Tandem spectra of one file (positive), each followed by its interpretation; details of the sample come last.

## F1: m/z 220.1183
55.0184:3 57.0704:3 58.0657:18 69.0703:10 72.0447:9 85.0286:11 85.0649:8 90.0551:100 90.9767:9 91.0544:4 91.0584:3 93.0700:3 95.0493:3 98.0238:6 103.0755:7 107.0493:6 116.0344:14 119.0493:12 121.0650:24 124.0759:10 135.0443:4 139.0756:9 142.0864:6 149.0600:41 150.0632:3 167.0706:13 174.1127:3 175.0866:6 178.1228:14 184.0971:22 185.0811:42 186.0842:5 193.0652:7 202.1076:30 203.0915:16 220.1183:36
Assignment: Tentatively pantothenic acid, CC(C)(CO)C(O)C(=O)NCCC(=O)O (C9H17NO5, [M+H]+). Retention time: 0.5 min.
Chance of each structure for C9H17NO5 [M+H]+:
  pantothenic acid, CC(C)(CO)C(O)C(=O)NCCC(=O)O 59%
  CC(C)(CO)C(O)C(=O)OCCC(N)=O 5%
  not listed 36%
Assigned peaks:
  220.1183: C9H18NO5+ precursor
  203.0915: C9H15O5+
  202.1076: C9H16NO4+
  185.0811: C9H13O4+
  184.0971: C9H14NO3+
  167.0706: C9H11O3+
  149.0600: C9H9O2+
  142.0864: C7H12NO2+
  139.0756: C8H11O2+
  124.0759: C7H10NO+
  121.0650: C8H9O+
  119.0493: C8H7O+
  116.0344: C4H6NO3+
  107.0493: C7H7O+
  103.0755: C5H11O2+
  98.0238: C4H4NO2+
  91.0544: C7H7+
  90.0551: C3H8NO2+
  85.0649: C5H9O+
  85.0286: C4H5O2+
  72.0447: C3H6NO+
  69.0703: C5H9+
  58.0657: C3H8N+

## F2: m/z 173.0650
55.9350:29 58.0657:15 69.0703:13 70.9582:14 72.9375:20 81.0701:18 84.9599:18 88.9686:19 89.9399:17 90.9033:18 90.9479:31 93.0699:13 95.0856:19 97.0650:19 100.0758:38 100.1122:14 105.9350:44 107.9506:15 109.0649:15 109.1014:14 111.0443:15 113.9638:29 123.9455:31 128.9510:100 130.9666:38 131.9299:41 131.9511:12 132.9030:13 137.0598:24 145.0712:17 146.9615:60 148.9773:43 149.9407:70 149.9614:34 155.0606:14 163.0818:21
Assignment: Losses from the precursor: CO to 145.0712. By mass alone: 111.0443 C6H7O2+, 109.1014 C8H13+, 109.0649 C7H9O+, 97.0650 C6H9O+, 95.0856 C7H11+, 93.0699 C7H9+, 81.0701 C6H9+, 69.0703 C5H9+. No formula scored well. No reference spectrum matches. Retention time: 0.5 min.

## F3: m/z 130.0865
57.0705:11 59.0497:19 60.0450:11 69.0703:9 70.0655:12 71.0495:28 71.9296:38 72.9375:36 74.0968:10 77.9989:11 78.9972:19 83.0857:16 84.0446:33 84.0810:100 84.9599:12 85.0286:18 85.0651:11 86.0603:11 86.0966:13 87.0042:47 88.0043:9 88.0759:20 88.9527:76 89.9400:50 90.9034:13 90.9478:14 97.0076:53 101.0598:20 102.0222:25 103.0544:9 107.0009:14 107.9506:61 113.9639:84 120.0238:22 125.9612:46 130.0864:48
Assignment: Ion C6H12NO2+, likely [M+H]+ of C6H11NO2; structure open. Much of the strong signal is not assigned to this ion. Retention time: 0.6 min.

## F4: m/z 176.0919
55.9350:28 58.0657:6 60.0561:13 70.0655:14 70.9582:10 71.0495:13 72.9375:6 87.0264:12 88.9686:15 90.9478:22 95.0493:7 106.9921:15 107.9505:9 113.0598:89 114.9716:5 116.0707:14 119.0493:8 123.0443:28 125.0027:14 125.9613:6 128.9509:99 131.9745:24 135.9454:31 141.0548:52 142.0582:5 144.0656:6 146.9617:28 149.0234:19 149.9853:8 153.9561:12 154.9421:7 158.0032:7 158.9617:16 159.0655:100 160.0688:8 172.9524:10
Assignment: Ion C7H14NO4+, likely [M+NH4]+ of C7H10O4; structure open. Much of the strong signal is not assigned to this ion. Retention time: 0.6 min.

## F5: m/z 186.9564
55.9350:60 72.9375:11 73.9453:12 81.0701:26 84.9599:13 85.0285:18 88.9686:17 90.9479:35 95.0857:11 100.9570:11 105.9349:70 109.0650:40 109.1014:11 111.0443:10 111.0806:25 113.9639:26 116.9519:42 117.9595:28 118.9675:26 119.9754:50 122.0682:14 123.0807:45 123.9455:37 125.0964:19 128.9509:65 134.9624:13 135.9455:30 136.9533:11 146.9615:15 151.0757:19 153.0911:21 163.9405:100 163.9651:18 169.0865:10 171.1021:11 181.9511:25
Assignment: Reads as inorganic or metal-containing ion. Retention time: 0.6 min.

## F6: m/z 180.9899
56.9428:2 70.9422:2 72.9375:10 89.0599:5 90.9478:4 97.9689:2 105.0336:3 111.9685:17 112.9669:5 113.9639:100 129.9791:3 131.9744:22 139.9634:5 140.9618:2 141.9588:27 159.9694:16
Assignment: Reads as inorganic or metal-containing ion. Retention time: 0.6 min.

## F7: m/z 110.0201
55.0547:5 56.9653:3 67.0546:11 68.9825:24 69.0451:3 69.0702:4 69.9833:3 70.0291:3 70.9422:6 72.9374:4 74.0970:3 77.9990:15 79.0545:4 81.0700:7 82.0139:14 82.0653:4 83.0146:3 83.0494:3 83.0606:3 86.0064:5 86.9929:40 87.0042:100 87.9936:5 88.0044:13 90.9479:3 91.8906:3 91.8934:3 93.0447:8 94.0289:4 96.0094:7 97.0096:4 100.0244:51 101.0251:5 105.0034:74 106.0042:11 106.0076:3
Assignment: Probably not a sample metabolite as such: magnesium adduct ion, MgC2H4N3O+. Retention time: 0.6 min.

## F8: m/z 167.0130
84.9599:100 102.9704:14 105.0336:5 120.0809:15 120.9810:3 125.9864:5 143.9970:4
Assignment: Probably not a sample metabolite as such: calcium adduct ion, CaC5H7N2O2+. Retention time: 0.6 min.

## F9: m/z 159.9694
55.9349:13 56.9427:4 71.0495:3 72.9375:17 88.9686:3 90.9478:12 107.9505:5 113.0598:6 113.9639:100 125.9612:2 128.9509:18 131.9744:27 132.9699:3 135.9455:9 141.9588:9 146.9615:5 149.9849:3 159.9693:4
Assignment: Reads as inorganic or metal-containing ion. Retention time: 0.6 min.

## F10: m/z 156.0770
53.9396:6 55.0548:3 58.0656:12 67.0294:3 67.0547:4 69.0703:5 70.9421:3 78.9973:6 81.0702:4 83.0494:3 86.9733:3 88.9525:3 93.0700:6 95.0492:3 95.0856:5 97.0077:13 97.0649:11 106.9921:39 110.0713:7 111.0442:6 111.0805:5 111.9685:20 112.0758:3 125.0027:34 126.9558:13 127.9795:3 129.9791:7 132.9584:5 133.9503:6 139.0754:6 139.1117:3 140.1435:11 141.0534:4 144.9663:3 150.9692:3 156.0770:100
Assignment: Tentative composition C6H10N3O2+. Much of the strong signal is not assigned to this ion. Retention time: 0.6 min.

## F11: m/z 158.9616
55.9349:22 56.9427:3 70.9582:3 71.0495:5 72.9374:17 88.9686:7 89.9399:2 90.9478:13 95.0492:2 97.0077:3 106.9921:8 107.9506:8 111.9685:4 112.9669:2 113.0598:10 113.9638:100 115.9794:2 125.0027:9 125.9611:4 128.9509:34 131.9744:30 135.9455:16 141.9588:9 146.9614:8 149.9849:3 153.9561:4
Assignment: Reads as inorganic or metal-containing ion. Retention time: 0.6 min.

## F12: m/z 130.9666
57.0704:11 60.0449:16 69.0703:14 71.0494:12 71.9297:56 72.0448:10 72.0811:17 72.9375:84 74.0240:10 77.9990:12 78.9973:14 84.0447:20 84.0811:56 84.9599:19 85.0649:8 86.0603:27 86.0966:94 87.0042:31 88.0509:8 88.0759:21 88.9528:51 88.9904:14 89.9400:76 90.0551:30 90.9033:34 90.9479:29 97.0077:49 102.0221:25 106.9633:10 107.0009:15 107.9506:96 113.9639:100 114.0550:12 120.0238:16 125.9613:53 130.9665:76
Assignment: Probably not a sample metabolite as such: iron adduct ion, FeC2H5NO2+. Retention time: 0.6 min.

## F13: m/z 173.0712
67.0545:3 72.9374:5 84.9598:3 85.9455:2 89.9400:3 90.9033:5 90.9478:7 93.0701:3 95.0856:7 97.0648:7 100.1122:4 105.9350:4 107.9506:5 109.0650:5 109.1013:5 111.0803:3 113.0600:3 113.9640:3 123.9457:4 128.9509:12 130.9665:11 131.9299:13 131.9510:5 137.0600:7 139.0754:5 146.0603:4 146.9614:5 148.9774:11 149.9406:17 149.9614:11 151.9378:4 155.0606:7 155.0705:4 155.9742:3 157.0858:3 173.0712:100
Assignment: Tentative composition C10H9N2O+. This ion alone may not settle the call. Retention time: 0.6 min.

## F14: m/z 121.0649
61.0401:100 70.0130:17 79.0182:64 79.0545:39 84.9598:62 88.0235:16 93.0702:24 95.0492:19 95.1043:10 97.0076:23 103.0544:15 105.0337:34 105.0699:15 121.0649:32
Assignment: The ion is C8H9O+. Retention time: 0.7 min.

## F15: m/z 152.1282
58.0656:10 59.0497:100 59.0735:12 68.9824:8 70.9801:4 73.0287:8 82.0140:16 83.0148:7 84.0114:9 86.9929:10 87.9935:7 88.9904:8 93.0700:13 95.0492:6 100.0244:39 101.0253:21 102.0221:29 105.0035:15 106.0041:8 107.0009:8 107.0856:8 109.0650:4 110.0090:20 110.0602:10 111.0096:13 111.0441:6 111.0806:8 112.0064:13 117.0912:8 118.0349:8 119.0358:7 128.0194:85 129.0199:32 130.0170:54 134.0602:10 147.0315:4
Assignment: Ion C6H18NO3+, likely [M+NH4]+ of C6H14O3; structure open. Much of the strong signal is not assigned to this ion. Retention time: 0.7 min.

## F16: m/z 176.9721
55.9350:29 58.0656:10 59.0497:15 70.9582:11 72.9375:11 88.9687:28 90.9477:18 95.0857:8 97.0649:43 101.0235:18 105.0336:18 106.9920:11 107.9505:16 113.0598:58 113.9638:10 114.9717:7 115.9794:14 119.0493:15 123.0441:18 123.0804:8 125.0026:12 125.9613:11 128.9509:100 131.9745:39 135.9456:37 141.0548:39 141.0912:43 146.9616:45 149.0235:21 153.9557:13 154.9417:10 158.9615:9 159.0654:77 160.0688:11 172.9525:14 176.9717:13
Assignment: Probably not a sample metabolite as such: iron adduct ion, FeC3H7NO4+. Retention time: 0.7 min.

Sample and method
Organism or sample type: Mus musculus
Mass spectrometer: Q Exactive
Sample: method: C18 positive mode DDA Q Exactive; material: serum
Study: Maternal Infant Mouse Antibiotics
Keywords: antibiotics, milk
Accession: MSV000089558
